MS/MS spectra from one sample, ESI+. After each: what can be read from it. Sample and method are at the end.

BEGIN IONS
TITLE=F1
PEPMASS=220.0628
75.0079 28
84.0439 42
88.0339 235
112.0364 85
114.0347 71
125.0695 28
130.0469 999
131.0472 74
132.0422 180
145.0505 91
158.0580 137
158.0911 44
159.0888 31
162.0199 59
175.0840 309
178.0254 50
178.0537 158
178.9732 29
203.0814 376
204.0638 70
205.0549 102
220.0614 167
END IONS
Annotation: Ion formula C8H14NO4S+; adduct and structure open. A better scan would help confirm this. Some main peaks are unassigned, so the spectrum may be mixed. Retention time: 29 s.

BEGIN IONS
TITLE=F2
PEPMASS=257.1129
88.0162 5
105.0298 6
108.0379 12
114.0622 27
115.0402 6
121.0210 6
125.0678 135
126.0714 22
133.0868 5
146.0228 24
149.0189 21 C3H5N2O5+
152.0746 5
167.0846 9
184.0570 7
199.0787 8
203.9098 6
212.0200 6
214.1063 8
240.0853 229 C11H14NO5+ (loss of NH3)
240.1552 5
241.0915 39
257.1128 999 precursor
END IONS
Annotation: Best ion formula, uncertain: C11H17N2O5+. Retention time: 28 s.
Chance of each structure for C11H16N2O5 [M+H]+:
1-(beta-Ribofuranosyl)-1,4-dihydronicotinamide, NC(=O)C1=CN(C2OC(CO)C(O)C2O)C=CC1: 42%
not listed: 58%

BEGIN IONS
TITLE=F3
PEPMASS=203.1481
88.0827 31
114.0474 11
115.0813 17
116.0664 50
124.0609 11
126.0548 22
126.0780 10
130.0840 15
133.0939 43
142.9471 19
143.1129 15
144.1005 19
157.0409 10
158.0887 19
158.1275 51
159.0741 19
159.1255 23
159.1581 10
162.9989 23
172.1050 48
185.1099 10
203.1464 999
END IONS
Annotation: Losses from the precursor: CH5N to 172.1050, CO2 to 159.1581, C2H7N to 158.0887. Fragments with one fitting formula: 158.1275 C7H16N3O+. Retention time: 16 s.

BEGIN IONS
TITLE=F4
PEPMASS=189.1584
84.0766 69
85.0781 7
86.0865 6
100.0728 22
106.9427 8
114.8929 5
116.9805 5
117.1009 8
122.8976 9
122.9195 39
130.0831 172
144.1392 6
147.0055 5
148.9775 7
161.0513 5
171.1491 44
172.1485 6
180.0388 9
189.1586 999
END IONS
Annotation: Ion formula C9H21N2O2+; adduct and structure open. Retention time: 13 s.

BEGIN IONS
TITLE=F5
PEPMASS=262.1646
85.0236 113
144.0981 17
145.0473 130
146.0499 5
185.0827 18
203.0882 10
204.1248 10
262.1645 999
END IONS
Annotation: Ion formula C12H24NO5+; adduct and structure open. A better scan would help confirm this. Retention time: 32 s.

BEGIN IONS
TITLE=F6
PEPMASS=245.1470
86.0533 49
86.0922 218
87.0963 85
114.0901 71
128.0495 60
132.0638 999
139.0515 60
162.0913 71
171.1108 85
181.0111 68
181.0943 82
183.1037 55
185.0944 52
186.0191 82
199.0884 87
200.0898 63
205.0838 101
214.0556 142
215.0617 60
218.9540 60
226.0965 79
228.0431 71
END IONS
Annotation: Fragments with one fitting formula: 132.0638 C5H10NO3+. Retention time: 34 s.

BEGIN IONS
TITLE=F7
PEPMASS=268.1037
122.0194 39
136.0589 999 C4H10NO4+
137.0600 80
139.0471 264
224.0910 28
268.1033 427 precursor
END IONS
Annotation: [M+H]+ of C10H13N5O4; best candidate, uncertain: Adenosine, Nc1ncnc2c1ncn2C1OC(CO)C(O)C1O. Retention time: 24 s.
Chance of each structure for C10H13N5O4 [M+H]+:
Adenosine, Nc1ncnc2c1ncn2C1OC(CO)C(O)C1O: 50%
not listed: 50%

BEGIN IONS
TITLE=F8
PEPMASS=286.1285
85.0224 96
86.0288 28
115.0331 18
125.0196 67
126.0199 41
129.0784 17
136.0175 17
144.0621 14
144.1029 21
153.0269 20
154.0408 22
155.0457 21
189.0368 16
209.0443 386 C10H9O5+ (loss of C3H11NO)
210.0464 96
211.0539 14
211.1118 47
222.0441 28
227.0524 177 C10H11O6+ (loss of C3H9N)
245.0171 22
274.1818 14
286.1286 999 precursor
END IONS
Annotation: Ion formula C13H20NO6+; adduct and structure open. A better scan would help confirm this. Retention time: 31 s.

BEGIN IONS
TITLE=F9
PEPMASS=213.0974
107.0662 31
114.0614 24
127.0479 23
136.9073 49
144.0973 29
150.0454 29
153.0883 31
155.0551 24
165.0663 32
167.0742 23
168.0282 27
168.0740 25
170.0777 219 C6H10N4O2+•
171.0714 64
176.0217 37
184.0849 25
185.1021 999 C7H13N4O2+ (loss of CO)
188.9815 37
195.1248 60
197.0825 29
198.0256 23
213.1001 205
END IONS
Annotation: [M+H]+ of C8H12N4O3; best candidate, uncertain: CN(C=O)c1c(N)n(C)c(=O)n(C)c1=O. Class: Diazines. A better scan would help confirm this. Retention time: 43 s.
Chance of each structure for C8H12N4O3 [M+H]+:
CN(C=O)c1c(N)n(C)c(=O)n(C)c1=O: 67%
not listed: 33%

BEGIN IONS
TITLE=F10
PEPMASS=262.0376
123.0412 23
136.0725 381
137.0755 30
147.0407 36
165.0540 75 C9H9O3+ (loss of H3NO3S)
166.0561 21
203.0001 29
215.1394 51
216.0316 999 C8H10NO4S+ (loss of CH2O2)
217.0348 94
218.0276 31
245.0076 41
262.0380 366 precursor
END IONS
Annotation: [M+H]+ of C9H11NO6S, probably tyrosine O-sulfate, NC(Cc1ccc(OS(=O)(=O)O)cc1)C(=O)O. Class: Carboxylic acids and derivatives. Retention time: 22 s.
Chance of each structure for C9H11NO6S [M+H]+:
tyrosine O-sulfate, NC(Cc1ccc(OS(=O)(=O)O)cc1)C(=O)O: 73%
not listed: 27%

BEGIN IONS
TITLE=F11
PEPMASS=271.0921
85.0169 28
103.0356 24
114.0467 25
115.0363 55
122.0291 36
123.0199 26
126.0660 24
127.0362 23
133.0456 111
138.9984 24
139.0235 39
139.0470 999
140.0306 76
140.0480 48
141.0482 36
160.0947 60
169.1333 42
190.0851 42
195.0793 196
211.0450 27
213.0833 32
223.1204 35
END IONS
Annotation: Best ion formula, uncertain: C11H15N2O6+. Retention time: 31 s.
Chance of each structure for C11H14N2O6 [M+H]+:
1 Beta-ribofuranosylpyridin-4-one 3-carboxamide, NC(=O)c1cn(C2OC(CO)C(O)C2O)ccc1=O: 12%
not listed: 88%

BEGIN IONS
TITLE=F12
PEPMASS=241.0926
97.0228 35
110.0312 180
122.0541 81
126.0883 41
127.0588 92
128.0163 39
128.0398 162
136.0243 41
136.0473 42
141.0177 74 C6H5O4+
141.0496 35
152.0426 37
159.0378 53
165.0515 48
171.0597 37
177.0879 39
198.1003 37
204.9138 42
206.0550 62 C9H8N3O3+ (loss of H2O + NH3)
224.0666 999 C9H10N3O4+ (loss of NH3)
225.1587 48
241.0926 515 precursor
END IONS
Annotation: Best ion formula, uncertain: C9H13N4O4+. Retention time: 37 s.

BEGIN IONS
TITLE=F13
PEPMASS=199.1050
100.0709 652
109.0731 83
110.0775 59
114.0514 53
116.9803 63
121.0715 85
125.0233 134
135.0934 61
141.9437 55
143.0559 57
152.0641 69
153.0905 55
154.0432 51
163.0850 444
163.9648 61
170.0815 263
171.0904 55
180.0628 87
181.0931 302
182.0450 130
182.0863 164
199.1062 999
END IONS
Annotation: Losses from the precursor: H2O to 181.0931. Retention time: 42 s.

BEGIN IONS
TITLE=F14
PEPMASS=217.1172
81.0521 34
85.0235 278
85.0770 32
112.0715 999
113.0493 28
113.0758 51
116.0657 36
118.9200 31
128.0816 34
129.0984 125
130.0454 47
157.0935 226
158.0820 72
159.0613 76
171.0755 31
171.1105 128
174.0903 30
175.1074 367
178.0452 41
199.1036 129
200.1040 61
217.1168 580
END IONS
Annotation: Ion formula C9H17N2O4+; adduct and structure open. A better scan would help confirm this. Some main peaks are unassigned, so the spectrum may be mixed. Retention time: 29 s.

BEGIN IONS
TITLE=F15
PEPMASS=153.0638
110.0555 8
136.0359 376 C5H7NNaO2+ (loss of NH3)
137.0389 13
153.0635 999 precursor
END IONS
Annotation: Best ion formula, uncertain: C5H10N2NaO2+. A better scan would help confirm this. Retention time: 26 s.

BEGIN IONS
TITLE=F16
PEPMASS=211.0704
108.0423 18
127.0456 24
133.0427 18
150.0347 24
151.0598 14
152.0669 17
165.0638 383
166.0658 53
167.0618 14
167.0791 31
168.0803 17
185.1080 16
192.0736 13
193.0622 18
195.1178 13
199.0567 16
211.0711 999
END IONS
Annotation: Best ion formula, uncertain: C9H11N2O4+. A better scan would help confirm this. Retention time: 41 s.

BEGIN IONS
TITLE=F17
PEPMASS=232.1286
84.0752 131
95.0445 30
118.0864 41 C5H12NO2+
127.0620 68
127.0829 240
128.0682 573
129.0771 38
129.0995 28
154.1027 30
158.0213 30
171.0748 31
173.0911 347 C7H13N2O3+ (loss of C2H5NO)
183.0318 34
187.0902 71
187.1057 108 C8H15N2O3+ (loss of CH3NO)
188.1122 28
197.0912 235 C9H13N2O3+ (loss of H2O + NH3)
215.1025 999 C9H15N2O4+ (loss of NH3)
216.1040 107
229.1577 36
230.1569 117
232.1284 240 precursor
END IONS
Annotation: [M+H]+ of C9H17N3O4; best candidate, uncertain: N-acetylhomocitrulline, CC(=O)NC(CCCCNC(N)=O)C(=O)O. Class: Carboxylic acids and derivatives. Retention time: 30 s.
Chance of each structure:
N-acetylhomocitrulline, CC(=O)NC(CCCCNC(N)=O)C(=O)O as [M+H]+: 55%
N-[4-(2,5-dioxo-1,3-oxazolidin-4-yl)butyl]acetamide, CC(=O)NCCCCC1NC(=O)OC1=O as [M+NH4]+: 4%
(5-acetamido-6-amino-6-oxohexyl)carbamic acid, CC(=O)NC(CCCCNC(=O)O)C(N)=O as [M+H]+: 3%
not listed: 38%

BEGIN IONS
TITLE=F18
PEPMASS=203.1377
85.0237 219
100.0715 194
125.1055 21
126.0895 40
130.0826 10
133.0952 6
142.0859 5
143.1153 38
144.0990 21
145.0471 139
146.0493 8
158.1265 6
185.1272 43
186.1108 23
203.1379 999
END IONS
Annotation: Likely formula C9H18N2O3 ([M+H]+, ion C9H19N2O3+). Retention time: 18 s.

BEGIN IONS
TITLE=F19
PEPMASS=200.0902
84.0725 81
100.0318 27
123.0633 29
126.0897 97 C7H12NO+ (loss of C2H2O3)
127.0581 34
139.9391 24
142.0804 35
144.0995 370
145.1025 27
153.9559 30
156.0363 34
158.0442 42 C6H8NO4+ (loss of C3H6)
166.0489 29
170.0791 23
171.0849 230
172.0954 999 C8H14NO3+ (loss of CO)
173.0911 43
181.0982 24
182.0800 239 C9H12NO3+ (loss of H2O)
183.0457 29
187.0320 34
200.0916 730 precursor
END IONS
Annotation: Ion formula C9H14NO4+; adduct and structure open. A better scan would help confirm this. Retention time: 32 s.
Chance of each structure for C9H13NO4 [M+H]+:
1-(2-oxopropanoyl)piperidine-2-carboxylic acid, CC(=O)C(=O)N1CCCCC1C(=O)O: 15%
not listed: 85%

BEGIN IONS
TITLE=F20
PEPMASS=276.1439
85.0240 52
86.0263 8
87.0378 6
103.0356 6
114.0630 10
115.0334 21
144.1001 14 C7H14NO2+
199.0587 69 C9H11O5+ (loss of C3H11NO)
200.0617 7
217.0698 107 C9H13O6+ (loss of C3H9N)
218.0714 7
276.1438 999 precursor
END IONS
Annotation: A weak lead: CAR 5:1;O2, C12H21NO6, [M+H]+. Retention time: 26 s.

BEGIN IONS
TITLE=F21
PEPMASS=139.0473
95.0564 10 C3H8N2Na+ (loss of CO2)
96.0772 5
97.0364 9 C2H6N2NaO+ (loss of C2H2O)
103.0333 7
111.0038 76
112.0101 5
119.0373 5
121.0360 157 C4H6N2NaO+ (loss of H2O)
122.0169 5
122.0406 18
129.0128 6
137.0419 16
139.0469 999
END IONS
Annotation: Ion formula C4H8N2NaO2+; adduct and structure open. A better scan would help confirm this. Retention time: 19 s.
Chance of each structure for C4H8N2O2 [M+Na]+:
CC(=O)NNC(C)=O: 8%
2-hydroxyiminobutanamide, CCC(=NO)C(N)=O: 3%
not listed: 89%

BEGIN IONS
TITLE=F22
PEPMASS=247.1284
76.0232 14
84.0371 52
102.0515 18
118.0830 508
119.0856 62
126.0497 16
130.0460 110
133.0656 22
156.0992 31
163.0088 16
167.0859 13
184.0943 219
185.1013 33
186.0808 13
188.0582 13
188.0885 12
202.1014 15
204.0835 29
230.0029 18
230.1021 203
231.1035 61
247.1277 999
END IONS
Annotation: Ion formula C10H19N2O5+; adduct and structure open. A better scan would help confirm this. Retention time: 36 s.

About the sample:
Organism or sample type: Homo sapiens
MS platform: maXis
Study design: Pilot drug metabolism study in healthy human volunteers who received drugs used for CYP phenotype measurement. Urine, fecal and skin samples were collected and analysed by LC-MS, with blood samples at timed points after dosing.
Sample metadata: material: urine; clinical group: healthy
Project: DrugMetabolism
MassIVE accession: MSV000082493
